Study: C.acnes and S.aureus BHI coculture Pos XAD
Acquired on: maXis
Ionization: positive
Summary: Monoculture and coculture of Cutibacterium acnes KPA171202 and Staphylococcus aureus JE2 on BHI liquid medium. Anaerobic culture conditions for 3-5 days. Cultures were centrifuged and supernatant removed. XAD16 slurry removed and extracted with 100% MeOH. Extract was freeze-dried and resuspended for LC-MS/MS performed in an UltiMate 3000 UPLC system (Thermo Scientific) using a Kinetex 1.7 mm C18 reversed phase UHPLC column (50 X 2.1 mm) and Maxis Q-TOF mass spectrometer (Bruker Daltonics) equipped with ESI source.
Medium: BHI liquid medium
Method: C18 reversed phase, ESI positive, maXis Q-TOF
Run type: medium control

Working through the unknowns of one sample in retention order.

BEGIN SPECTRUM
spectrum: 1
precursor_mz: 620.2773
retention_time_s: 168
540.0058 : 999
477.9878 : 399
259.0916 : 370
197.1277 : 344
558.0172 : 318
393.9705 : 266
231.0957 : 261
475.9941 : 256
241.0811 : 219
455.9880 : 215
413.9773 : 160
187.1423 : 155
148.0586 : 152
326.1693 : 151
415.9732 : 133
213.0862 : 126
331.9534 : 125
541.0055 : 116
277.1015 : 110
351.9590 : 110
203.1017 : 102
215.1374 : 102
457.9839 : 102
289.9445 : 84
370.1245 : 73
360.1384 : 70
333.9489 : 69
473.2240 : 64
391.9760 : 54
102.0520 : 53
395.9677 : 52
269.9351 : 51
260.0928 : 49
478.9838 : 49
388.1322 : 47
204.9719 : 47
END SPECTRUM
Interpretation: C25H42N5O13+; most likely C25H41N5O13 as [M+H]+. No structure assigned. Some main peaks are unassigned, so the spectrum may be mixed.

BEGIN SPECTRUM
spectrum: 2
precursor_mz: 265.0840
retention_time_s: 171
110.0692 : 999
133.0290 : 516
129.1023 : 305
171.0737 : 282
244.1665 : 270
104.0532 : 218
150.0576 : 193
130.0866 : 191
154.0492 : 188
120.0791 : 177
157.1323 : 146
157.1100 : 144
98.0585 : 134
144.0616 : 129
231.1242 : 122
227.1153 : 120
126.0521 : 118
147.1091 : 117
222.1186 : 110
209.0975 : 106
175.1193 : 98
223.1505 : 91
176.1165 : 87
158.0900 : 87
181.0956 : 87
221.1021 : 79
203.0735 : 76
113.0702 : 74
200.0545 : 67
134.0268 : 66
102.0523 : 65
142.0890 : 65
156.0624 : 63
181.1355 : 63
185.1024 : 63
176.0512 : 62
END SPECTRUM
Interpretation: The ion is C9H17N2O5S+. A better scan would help confirm this.

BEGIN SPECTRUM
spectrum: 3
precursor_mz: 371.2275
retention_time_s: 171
197.1264 : 999 = C10H17N2O2+
371.2253 : 404 = precursor
129.1018 : 277 = C6H13N2O+
130.0836 : 255
147.1118 : 240 = C6H15N2O2+
129.0623 : 205
110.0691 : 137
203.1017 : 94 = C8H15N2O4+
260.1230 : 89 = C10H18N3O5+
127.0868 : 76
211.1096 : 71 = C15H15O+
260.1973 : 69
120.0784 : 64
198.1285 : 62
169.1318 : 60 = C9H17N2O+
155.0814 : 60
141.0605 : 58
157.0942 : 52
143.1184 : 50
171.0754 : 50 = C7H11N2O3+
270.1802 : 46
143.0795 : 45 = C6H11N2O2+
130.0491 : 43 = C5H8NO3+
217.1196 : 43 = C14H17O2+
227.1187 : 43
175.1171 : 42 = C6H15N4O2+
214.1225 : 42
242.1112 : 41 = C10H16N3O4+
213.1212 : 41 = C10H17N2O3+
268.1265 : 38
225.1187 : 37
244.1408 : 36
135.0529 : 34
199.1292 : 34
185.0932 : 33
259.1488 : 32
END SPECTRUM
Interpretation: C17H31N4O5+; most likely C17H30N4O5 as [M+H]+. No structure assigned. Confidence 0.83.
Structure candidates for C17H30N4O5 [M+H]+, most likely first: Pyroglutamylisoleucyllysine, CCC(C)C(NC(=O)C1CCC(=O)N1)C(=O)NC(CCCCN)C(=O)O (0.11) | PyroGlu-Leu-Lys, CC(C)CC(NC(=O)C1CCC(=O)N1)C(=O)NC(CCCCN)C(=O)O (0.11) | other (0.78)
